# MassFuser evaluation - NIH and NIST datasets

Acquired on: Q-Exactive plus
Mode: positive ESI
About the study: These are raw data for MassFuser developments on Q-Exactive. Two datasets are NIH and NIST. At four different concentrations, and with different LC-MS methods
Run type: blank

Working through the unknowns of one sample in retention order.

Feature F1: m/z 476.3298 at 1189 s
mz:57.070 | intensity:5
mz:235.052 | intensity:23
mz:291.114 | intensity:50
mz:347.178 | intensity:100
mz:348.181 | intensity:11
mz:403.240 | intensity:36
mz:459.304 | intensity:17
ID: [M+NH4]+ of C28H43O3P; best candidate, uncertain: bis(2,4-ditert-butylphenyl) hydrogen phosphite, CC(C)(C)c1ccc(OP(O)Oc2ccc(C(C)(C)C)cc2C(C)(C)C)c(C(C)(C)C)c1. Likely class: Benzene and substituted derivatives. (p = 0.58).
Possible structures for C28H43O3P [M+NH4]+ (probability): bis(2,4-ditert-butylphenyl) hydrogen phosphite, CC(C)(C)c1ccc(OP(O)Oc2ccc(C(C)(C)C)cc2C(C)(C)C)c(C(C)(C)C)c1, p=0.58 | not listed, p=0.42
Fragment ions: 57.070: C4H9+ | 291.114: C16H20O3P+ | 347.178: C20H28O3P+ | 403.240: C24H36O3P+ loss of C4H11N | 459.304: C28H44O3P+ loss of NH3

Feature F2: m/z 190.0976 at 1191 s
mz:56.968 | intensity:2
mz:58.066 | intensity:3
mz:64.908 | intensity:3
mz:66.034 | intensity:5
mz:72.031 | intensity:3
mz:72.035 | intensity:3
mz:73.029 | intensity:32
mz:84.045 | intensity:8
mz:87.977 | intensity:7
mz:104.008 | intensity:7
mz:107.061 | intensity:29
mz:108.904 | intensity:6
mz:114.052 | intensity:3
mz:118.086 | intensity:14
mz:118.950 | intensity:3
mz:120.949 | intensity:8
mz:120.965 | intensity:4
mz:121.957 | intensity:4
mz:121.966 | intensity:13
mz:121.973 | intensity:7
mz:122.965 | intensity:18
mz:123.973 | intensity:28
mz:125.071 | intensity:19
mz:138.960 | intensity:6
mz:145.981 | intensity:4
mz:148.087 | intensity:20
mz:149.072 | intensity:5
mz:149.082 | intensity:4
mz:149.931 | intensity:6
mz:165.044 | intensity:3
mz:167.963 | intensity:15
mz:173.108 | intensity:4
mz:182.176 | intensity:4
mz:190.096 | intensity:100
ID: Ion formula C10H12N3O+; adduct and structure open. This scan alone may not settle the call.

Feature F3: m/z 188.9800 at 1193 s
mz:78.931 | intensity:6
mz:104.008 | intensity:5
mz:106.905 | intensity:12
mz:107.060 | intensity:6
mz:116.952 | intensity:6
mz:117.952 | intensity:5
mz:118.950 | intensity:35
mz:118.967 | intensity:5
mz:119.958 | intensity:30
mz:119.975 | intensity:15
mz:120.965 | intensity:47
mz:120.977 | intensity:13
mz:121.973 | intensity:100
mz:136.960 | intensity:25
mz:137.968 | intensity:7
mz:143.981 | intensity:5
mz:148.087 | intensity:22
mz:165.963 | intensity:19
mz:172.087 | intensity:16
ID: Likely inorganic or metal-containing ion. (p = 0.80)
